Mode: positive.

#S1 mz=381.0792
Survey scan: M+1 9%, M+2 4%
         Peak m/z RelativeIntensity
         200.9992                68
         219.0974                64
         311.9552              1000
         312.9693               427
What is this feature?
Reads as inorganic or metal-containing ion. Confidence 0.80. tR 471 s. Collision energy 35.

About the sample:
Species named by the depositors: Spinacia oleracea
MS platform: LTQ-FT (Thermo Fisher Scientific)
This injection: organism: Spinacia oleracea; cultivar: Wasesaradaakari; treatment: UV cut film; tissue: leaf
